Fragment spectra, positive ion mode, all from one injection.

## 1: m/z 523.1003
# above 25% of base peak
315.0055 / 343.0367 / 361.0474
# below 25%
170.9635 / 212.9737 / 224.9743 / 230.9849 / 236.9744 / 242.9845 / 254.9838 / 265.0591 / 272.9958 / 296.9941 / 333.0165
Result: Precursor loses C6H10O5 to 361.0474, C6H12O6 to 343.0367. Elutes at 22 s.

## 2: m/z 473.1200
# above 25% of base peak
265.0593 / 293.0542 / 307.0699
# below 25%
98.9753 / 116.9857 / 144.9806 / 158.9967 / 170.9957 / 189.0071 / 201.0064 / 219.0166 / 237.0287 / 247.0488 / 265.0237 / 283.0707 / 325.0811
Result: Tentative formulas, best first: C14H27N4O10P2+ (score 0.49, explains 100%). Elutes at 22 s.

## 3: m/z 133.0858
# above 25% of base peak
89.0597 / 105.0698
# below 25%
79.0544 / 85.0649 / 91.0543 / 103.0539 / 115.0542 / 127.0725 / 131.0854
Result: Ion formula C6H13O3+; adduct and structure open. Elutes at 62 s.

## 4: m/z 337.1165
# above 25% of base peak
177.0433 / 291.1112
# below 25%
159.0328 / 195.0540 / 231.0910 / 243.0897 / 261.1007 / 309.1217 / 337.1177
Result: Likely metal adduct ion. Confidence 0.70. Elutes at 67 s.

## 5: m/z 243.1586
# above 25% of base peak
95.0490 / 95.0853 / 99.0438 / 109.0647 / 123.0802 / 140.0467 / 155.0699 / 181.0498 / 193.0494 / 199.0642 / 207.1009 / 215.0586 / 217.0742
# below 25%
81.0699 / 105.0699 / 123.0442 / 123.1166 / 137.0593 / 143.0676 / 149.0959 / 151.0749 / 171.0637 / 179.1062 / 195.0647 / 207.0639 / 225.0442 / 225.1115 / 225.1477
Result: C13H23O4+; most likely C13H22O4 as [M+H]+. No structure assigned. Confidence 0.78. Elutes at 84 s.
Assigned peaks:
81.0699 = C6H9+
95.0490 = C6H7O+
95.0853 = C7H11+
99.0438 = C5H7O2+
105.0699 = C8H9+
109.0647 = C7H9O+
123.0442 = C7H7O2+
123.0802 = C8H11O+
123.1166 = C9H15+
140.0467 = C7H8O3+•
149.0959 = C10H13O+
155.0699 = C8H11O3+
179.1062 = C11H15O2+
225.1477 = C13H21O3+

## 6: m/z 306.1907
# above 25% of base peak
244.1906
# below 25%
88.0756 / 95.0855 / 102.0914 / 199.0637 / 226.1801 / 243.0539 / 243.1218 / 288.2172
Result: [M+H]+ of C14H27NO6; a weak lead is amiprilose, CN(C)CCCOC1C(C(O)CO)OC2OC(C)(C)OC21 or something close to it. This scan alone may not settle the call. Confidence 0.53. Elutes at 143 s.
Ranked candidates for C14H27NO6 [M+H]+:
amiprilose, CN(C)CCCOC1C(C(O)CO)OC2OC(C)(C)OC21 0.53
none of these 0.47
Assigned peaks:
88.0756 = C4H10NO+
95.0855 = C7H11+
102.0914 = C5H12NO+
226.1801 = C13H24NO2+
243.1218 = C12H19O5+
244.1906 = C13H26NO3+

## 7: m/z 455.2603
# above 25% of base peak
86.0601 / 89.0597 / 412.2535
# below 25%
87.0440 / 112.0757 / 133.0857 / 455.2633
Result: Precursor loses HNCO to 412.2535. Fragments with one fitting formula: 133.0857 C6H13O3+, 112.0757 C6H10NO+, 89.0597 C4H9O2+, 87.0440 C4H7O2+, 86.0601 C4H8NO+. Possible markers: 89.0597 (polyethylene glycol unit). Tentative formulas, best first: C19H39N2O10+ (score 0.15, explains 92%). Elutes at 145 s.

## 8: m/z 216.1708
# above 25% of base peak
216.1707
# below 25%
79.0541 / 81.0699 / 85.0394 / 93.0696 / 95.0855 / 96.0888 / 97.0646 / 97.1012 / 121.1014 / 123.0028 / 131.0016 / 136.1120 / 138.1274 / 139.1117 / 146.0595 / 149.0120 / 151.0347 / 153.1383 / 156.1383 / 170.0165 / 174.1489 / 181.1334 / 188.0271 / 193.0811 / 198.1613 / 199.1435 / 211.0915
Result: [M+H]+ of C10H21N3O2; best candidate, uncertain: 9-(diaminomethylideneamino)nonanoic acid, NC(N)=NCCCCCCCCC(=O)O. Confidence 0.50. Elutes at 158 s.
Ranked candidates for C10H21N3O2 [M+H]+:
9-(diaminomethylideneamino)nonanoic acid, NC(N)=NCCCCCCCCC(=O)O 0.50
none of these 0.50
Assigned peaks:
79.0541 = C6H7+
81.0699 = C6H9+
85.0394 = C3H5N2O+
93.0696 = C7H9+
95.0855 = C7H11+
97.0646 = C6H9O+
97.1012 = C7H13+
121.1014 = C9H13+
136.1120 = C9H14N+
138.1274 = C9H16N+
139.1117 = C9H15O+
153.1383 = C9H17N2+
156.1383 = C9H18NO+
174.1489 = C9H20NO2+
181.1334 = C10H17N2O+
199.1435 = C10H19N2O2+
216.1707 = C10H22N3O2+ precursor

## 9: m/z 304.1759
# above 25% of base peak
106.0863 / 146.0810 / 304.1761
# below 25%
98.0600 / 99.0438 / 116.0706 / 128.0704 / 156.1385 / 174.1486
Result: Tentative formulas, best first: C14H26NO6+ (score 0.57, explains 87%). Under C14H26NO6+: peaks explained: 174.1486 C9H20NO2+, 156.1385 C9H18NO+, 146.0810 C6H12NO3+, 128.0704 C6H10NO2+, 116.0706 C5H10NO2+, 106.0863 C4H12NO2+, 99.0438 C5H7O2+, 98.0600 C5H8NO+. Elutes at 166 s.

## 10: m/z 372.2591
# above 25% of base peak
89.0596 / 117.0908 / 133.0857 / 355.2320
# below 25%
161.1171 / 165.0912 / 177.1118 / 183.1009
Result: [M+NH4]+ of C16H34O8, probably CCOCCOCCOCCOCCOCCOCCOCCO. Class: Organooxygen compounds. Confidence 0.71. Elutes at 172 s.
Ranked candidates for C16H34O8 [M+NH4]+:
CCOCCOCCOCCOCCOCCOCCOCCO 0.71
none of these 0.29
Assigned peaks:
89.0596 = C4H9O2+
117.0908 = C6H13O2+ (piece *CCOCCOCC)
133.0857 = C6H13O3+
161.1171 = C8H17O3+ (piece *CCOCCOCCOCC)
165.0912 = C10H13O2+
177.1118 = C8H17O4+
183.1009 = C10H15O3+
355.2320 = C16H35O8+

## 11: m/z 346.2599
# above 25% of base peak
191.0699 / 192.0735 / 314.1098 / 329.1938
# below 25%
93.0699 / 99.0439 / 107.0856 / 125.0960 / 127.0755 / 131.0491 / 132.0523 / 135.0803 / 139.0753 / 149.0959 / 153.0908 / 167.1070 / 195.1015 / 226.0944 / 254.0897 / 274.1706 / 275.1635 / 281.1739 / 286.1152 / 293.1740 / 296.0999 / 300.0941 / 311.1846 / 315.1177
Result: Tentative composition C18H36NO5+. This scan alone may not settle the call. Some main peaks are unassigned, so the spectrum may be mixed. Elutes at 202 s.

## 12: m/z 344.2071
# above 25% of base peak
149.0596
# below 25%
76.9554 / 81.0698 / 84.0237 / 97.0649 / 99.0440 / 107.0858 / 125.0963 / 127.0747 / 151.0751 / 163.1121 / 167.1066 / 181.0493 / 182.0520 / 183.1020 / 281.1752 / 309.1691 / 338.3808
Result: Tentative formulas, best first: C17H30NO6+ (score 0.64, explains 80%). Under C17H30NO6+: fragments: 309.1691 C17H25O5+, 281.1752 C16H25O4+, 183.1020 C10H15O3+, 181.0493 C9H9O4+, 167.1066 C10H15O2+, 163.1121 C11H15O+, 151.0751 C9H11O2+, 149.0596 C9H9O2+, 127.0747 C7H11O2+, 107.0858 C8H11+, 99.0440 C5H7O2+, 97.0649 C6H9O+, 81.0698 C6H9+. Elutes at 216 s.

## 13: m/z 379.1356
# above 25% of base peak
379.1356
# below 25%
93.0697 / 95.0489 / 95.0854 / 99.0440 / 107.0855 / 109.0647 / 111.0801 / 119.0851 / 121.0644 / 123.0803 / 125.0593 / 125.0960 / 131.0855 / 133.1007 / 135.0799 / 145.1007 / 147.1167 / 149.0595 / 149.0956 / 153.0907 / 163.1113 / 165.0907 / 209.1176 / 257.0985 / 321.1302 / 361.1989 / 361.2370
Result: C17H24NaO8+; most likely C17H24O8 as [M+Na]+. No structure assigned. Confidence 0.78. Elutes at 225 s.
Assigned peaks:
93.0697 = C7H9+
95.0489 = C6H7O+
95.0854 = C7H11+
99.0440 = C5H7O2+
107.0855 = C8H11+
109.0647 = C7H9O+
111.0801 = C7H11O+
119.0851 = C9H11+
121.0644 = C8H9O+
123.0803 = C8H11O+
125.0593 = C7H9O2+
131.0855 = C10H11+
133.1007 = C10H13+
145.1007 = C11H13+
147.1167 = C11H15+
149.0595 = C9H9O2+
149.0956 = C10H13O+
153.0907 = C9H13O2+
163.1113 = C11H15O+
165.0907 = C10H13O2+
209.1176 = C12H17O3+
257.0985 = C10H18NaO6+
321.1302 = C15H22NaO6+
379.1356 = C17H24NaO8+ precursor

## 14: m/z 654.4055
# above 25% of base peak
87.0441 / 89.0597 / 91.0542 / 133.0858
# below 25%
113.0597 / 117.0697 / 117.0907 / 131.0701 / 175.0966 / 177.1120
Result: [M+NH4]+ of C31H56O13; best candidate, uncertain: OCCOCCOCCOCCOCCOCCOCCOCCOCCOCCOCCOCCOCc1ccccc1. Confidence 0.54. Elutes at 242 s.
Ranked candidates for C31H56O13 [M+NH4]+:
OCCOCCOCCOCCOCCOCCOCCOCCOCCOCCOCCOCCOCc1ccccc1 0.54
none of these 0.46
Assigned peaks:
87.0441 = C4H7O2+
89.0597 = C4H9O2+
91.0542 = C7H7+
113.0597 = C6H9O2+
117.0697 = C9H9+
117.0907 = C6H13O2+
131.0701 = C6H11O3+
133.0858 = C6H13O3+
175.0966 = C8H15O4+
177.1120 = C8H17O4+

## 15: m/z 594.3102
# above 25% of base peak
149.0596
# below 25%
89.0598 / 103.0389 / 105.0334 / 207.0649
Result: [M+NH4]+ of C27H44O13, probably O=C(O)COCCOCCOCCOCCOCCOCCOCCOCCOCCOC(=O)c1ccccc1. Class: Benzene and substituted derivatives. Confidence 0.76. Elutes at 243 s.
Ranked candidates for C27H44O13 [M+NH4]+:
O=C(O)COCCOCCOCCOCCOCCOCCOCCOCCOCCOC(=O)c1ccccc1 0.76
none of these 0.24
Assigned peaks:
89.0598 = C4H9O2+
103.0389 = C4H7O3+ (piece *CCOCC(=O)O)
105.0334 = C7H5O+ benzoyl
149.0596 = C9H9O2+ (piece *CCOC(=O)c1ccccc1)
207.0649 = C11H11O4+

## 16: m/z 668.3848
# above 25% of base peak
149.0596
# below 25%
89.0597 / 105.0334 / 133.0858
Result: [M+NH4]+ of C31H54O14, probably O=C(OCCOCCOCCOCCOCCOCCOCCOCCOCCOCCOCCOCCO)c1ccccc1. Class: Benzene and substituted derivatives. Confidence 0.72. Elutes at 244 s.
Ranked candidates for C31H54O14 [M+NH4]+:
O=C(OCCOCCOCCOCCOCCOCCOCCOCCOCCOCCOCCOCCO)c1ccccc1 0.72
none of these 0.28
Assigned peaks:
89.0597 = C4H9O2+ (piece *CCOCCO)
105.0334 = C7H5O+ benzoyl
133.0858 = C6H13O3+ (piece *CCOCCOCCO)
149.0596 = C9H9O2+ (piece *CCOC(=O)c1ccccc1)

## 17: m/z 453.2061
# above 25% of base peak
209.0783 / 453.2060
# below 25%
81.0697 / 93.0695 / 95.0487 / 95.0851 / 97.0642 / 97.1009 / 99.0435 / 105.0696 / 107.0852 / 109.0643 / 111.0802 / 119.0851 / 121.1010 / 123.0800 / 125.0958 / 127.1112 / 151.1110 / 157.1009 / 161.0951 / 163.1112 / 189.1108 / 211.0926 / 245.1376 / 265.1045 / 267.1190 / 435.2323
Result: Fragments with one fitting formula: 121.1010 C9H13+, 119.0851 C9H11+, 111.0802 C7H11O+, 107.0852 C8H11+, 105.0696 C8H9+, 97.1009 C7H13+, 95.0851 C7H11+, 93.0695 C7H9+, 81.0697 C6H9+. Elutes at 246 s.

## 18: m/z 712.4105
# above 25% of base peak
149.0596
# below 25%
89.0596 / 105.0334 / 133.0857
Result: Tentative formulas, best first: C33H62NO15+ (score 0.78, explains 100%). The first would be C33H58O15 as [M+NH4]+. Under C33H62NO15+: peaks explained: 149.0596 C9H9O2+, 133.0857 C6H13O3+, 105.0334 C7H5O+, 89.0596 C4H9O2+. Elutes at 246 s.

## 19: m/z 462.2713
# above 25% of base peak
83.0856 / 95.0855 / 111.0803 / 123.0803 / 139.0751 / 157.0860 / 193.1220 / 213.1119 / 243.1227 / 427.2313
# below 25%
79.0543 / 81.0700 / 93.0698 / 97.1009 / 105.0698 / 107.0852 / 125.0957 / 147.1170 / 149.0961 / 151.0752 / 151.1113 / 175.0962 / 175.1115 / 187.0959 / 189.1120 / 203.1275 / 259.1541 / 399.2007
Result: Fragments with one fitting formula: 157.0860 C8H13O3+, 149.0961 C10H13O+, 147.1170 C11H15+, 123.0803 C8H11O+, 111.0803 C7H11O+, 107.0852 C8H11+, 105.0698 C8H9+, 97.1009 C7H13+, 95.0855 C7H11+, 93.0698 C7H9+, 83.0856 C6H11+, 81.0700 C6H9+, 79.0543 C6H7+. Tentative formulas, best first: C22H40NO9+ (score 0.17, explains 100%). Elutes at 288 s.

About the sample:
Species named by the depositors: Homo sapiens
Acquired on: Q Exactive
Setting: house
Extract: ethanol
Material: surface swab
Title: Homechem LCMS data
Repository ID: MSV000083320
